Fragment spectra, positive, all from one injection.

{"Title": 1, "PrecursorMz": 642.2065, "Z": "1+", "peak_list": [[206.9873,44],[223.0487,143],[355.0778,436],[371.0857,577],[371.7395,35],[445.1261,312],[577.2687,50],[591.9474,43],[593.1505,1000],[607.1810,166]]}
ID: Likely siloxane background ion. This scan alone may not settle the call. Confidence 0.93. RT = 2144 s

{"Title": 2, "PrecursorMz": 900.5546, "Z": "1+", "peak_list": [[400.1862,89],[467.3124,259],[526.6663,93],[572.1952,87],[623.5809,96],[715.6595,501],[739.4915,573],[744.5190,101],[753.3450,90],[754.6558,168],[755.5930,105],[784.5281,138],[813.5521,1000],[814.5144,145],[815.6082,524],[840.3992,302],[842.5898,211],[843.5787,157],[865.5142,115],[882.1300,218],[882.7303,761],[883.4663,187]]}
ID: Tentative composition C47H83NO13P+. This ion alone may not settle the call. RT = 2148 s

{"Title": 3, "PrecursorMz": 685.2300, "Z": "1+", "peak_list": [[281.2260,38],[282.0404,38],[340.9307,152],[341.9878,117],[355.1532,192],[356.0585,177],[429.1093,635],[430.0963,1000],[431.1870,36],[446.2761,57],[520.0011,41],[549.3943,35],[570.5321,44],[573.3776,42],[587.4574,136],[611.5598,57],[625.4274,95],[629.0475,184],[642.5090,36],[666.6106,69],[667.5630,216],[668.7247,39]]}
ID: Likely siloxane background ion. This scan alone may not settle the call. Confidence 0.93. RT = 2153 s

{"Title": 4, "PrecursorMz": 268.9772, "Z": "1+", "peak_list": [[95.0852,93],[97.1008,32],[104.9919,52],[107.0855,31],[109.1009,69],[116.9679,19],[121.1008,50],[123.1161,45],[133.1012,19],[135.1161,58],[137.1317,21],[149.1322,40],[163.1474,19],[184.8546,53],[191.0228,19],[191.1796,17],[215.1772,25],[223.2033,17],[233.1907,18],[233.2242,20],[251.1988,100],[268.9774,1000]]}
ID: Formula: undetermined. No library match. RT = 2160 s

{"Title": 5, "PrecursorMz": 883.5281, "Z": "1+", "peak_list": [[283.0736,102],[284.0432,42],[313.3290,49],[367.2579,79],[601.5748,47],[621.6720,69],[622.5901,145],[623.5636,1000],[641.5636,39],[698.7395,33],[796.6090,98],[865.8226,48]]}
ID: Probably PI 38:6, C47H79O13P, as [M+H]+. This scan alone may not settle the call. Confidence 0.85. RT = 2165 s.
Fragment ions: m/z 283.0736 C20H11O2+ | m/z 367.2579 C18H40O5P+

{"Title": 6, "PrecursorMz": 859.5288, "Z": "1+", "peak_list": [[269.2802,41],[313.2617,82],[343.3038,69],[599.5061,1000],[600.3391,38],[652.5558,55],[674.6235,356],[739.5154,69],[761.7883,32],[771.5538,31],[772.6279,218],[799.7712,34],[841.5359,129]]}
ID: Tentative composition C45H80O13P+. RT = 2169 s

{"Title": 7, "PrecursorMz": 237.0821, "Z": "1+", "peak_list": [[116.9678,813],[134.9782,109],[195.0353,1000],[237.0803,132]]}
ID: Probably not a sample metabolite as such: calcium adduct ion, CaC8H21O3S+. Confidence 0.93. RT = 2174 s

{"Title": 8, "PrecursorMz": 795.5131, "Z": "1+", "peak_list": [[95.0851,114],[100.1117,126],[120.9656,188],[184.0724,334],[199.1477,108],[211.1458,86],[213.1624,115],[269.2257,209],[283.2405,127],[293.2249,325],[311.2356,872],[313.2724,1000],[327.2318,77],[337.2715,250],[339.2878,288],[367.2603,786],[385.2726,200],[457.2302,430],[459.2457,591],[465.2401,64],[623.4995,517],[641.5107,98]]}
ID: Low-mass fragments fit 100.1117 C6H14N+, 95.0851 C7H11+. Formula: undetermined. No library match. RT = 2175 s

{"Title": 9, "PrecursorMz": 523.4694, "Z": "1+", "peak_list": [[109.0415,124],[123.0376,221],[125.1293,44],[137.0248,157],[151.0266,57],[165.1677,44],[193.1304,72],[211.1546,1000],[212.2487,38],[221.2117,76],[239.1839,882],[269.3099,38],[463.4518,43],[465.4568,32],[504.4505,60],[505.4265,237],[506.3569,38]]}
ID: Composition C33H63O4+; not identified further. This scan alone may not settle the call. RT = 2184 s

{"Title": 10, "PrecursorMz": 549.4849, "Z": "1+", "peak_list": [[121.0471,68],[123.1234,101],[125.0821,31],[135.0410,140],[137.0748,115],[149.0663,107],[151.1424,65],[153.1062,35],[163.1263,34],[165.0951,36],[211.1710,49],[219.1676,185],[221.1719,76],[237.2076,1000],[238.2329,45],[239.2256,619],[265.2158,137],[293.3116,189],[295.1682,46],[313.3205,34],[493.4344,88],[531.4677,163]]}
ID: Composition C35H65O4+; not identified further. This scan alone may not settle the call. RT = 2186 s

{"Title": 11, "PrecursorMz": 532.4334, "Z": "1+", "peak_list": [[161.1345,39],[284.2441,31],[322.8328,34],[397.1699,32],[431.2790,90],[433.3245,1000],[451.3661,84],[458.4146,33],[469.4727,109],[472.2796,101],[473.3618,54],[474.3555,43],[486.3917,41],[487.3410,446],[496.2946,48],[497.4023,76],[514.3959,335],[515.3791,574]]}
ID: Tentative composition C33H58NO4+. Much of the strong signal is not assigned to this ion. RT = 2189 s

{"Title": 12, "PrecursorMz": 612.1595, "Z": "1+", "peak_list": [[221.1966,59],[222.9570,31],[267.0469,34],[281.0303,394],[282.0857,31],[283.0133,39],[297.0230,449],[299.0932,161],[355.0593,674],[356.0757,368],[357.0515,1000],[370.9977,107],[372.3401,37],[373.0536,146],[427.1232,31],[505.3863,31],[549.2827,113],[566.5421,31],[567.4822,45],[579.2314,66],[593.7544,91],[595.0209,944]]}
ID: Likely siloxane background ion. This scan alone may not settle the call. Confidence 0.93. RT = 2191 s

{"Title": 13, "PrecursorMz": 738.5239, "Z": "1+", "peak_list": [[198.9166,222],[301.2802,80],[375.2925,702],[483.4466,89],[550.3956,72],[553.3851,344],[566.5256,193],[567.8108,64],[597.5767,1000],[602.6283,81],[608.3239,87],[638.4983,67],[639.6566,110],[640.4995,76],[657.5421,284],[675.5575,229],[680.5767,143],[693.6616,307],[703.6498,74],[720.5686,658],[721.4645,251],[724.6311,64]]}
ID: Tentative composition C38H77NO10P+. This scan alone may not settle the call. Much of the strong signal is not assigned to this ion. RT = 2192 s

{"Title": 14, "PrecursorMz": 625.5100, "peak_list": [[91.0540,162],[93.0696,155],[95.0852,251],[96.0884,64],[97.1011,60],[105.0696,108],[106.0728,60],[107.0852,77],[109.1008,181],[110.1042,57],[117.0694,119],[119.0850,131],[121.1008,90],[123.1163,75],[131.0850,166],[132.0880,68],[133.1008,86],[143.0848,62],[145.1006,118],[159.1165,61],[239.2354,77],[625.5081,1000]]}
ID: Low-mass fragments fit 159.1165 C12H15+, 145.1006 C11H13+, 143.0848 C11H11+, 133.1008 C10H13+, 131.0850 C10H11+, 123.1163 C9H15+, 121.1008 C9H13+, 119.0850 C9H11+, 117.0694 C9H9+, 109.1008 C8H13+, 107.0852 C8H11+, 105.0696 C8H9+, 97.1011 C7H13+, 95.0852 C7H11+, 93.0696 C7H9+, 91.0540 C7H7+. Commonly read as 91.0540 (benzyl or tropylium), though other structures fit. Ranked ion formulas (unconfirmed): C36H69N2O6+, score 0.26. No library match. RT = 2195 s

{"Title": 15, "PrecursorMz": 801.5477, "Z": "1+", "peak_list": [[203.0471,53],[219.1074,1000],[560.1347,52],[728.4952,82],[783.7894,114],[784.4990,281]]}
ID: Tentative composition C48H73N4O6+. This ion alone may not settle the call. Confidence 0.52. RT = 2199 s.
Fragment ions: m/z 219.1074 C7H15N4O4+ | m/z 728.4952 C45H66N3O5+ (C3H7NO lost)

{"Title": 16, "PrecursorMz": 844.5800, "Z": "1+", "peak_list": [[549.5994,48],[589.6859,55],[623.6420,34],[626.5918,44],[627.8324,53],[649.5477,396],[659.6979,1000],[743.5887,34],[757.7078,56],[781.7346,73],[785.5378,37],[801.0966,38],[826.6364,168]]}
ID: Tentative composition C49H83NO8P+. Much of the strong signal is not assigned to this ion. RT = 2205 s

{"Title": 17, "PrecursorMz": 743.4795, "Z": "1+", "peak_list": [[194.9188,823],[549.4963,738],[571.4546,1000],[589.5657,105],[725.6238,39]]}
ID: Tentative composition C38H73NaO10P+. This ion alone may not settle the call. Confidence 0.66. RT = 2208 s

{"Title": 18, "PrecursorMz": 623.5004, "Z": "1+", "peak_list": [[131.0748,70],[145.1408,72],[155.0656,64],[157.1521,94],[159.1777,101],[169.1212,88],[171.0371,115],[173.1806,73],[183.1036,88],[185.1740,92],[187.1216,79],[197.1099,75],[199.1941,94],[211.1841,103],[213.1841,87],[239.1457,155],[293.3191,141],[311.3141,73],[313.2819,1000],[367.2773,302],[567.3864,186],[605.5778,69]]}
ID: Composition C41H67O4+; not identified further. This scan alone may not settle the call. Much of the strong signal is not assigned to this ion. RT = 2210 s

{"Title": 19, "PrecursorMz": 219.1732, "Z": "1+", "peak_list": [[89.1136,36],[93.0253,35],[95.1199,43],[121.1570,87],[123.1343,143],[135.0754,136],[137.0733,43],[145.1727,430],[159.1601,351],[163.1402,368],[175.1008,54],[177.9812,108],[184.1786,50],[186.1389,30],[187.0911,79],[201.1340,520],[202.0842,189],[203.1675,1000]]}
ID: Losses from the precursor: C2H2O3 to 145.1727. Formula: undetermined. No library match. RT = 2212 s

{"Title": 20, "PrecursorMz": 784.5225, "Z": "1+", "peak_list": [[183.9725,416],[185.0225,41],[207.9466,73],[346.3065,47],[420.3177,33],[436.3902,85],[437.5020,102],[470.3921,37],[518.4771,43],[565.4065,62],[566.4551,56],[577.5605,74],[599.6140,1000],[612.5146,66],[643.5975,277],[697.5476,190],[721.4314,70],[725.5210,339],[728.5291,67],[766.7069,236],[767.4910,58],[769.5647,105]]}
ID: Tentative composition C48H70N3O6+. This ion alone may not settle the call. Much of the strong signal is not assigned to this ion. RT = 2218 s

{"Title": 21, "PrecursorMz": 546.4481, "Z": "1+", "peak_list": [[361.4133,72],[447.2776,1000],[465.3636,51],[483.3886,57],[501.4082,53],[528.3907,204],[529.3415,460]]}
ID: Tentative composition C34H60NO4+. This scan alone may not settle the call. Much of the strong signal is not assigned to this ion. RT = 2225 s

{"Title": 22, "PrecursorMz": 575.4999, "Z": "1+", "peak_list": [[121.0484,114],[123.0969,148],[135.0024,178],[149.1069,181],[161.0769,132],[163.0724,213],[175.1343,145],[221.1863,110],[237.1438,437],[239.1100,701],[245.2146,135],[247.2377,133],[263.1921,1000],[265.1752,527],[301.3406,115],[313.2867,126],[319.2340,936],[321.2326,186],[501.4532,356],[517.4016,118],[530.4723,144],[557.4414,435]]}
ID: Composition C37H67O4+; not identified further. This scan alone may not settle the call. Much of the strong signal is not assigned to this ion. RT = 2236 s

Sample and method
Species: Mus musculus
Mass spectrometer: LTQ Orbitrap Velos
Study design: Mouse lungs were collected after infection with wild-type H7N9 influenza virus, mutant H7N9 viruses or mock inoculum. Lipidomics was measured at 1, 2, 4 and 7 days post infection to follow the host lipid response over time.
Run details: time: 7 days; method: lipidomics LC-MS/MS positive mode, LTQ Orbitrap Velos; material: lung
Study: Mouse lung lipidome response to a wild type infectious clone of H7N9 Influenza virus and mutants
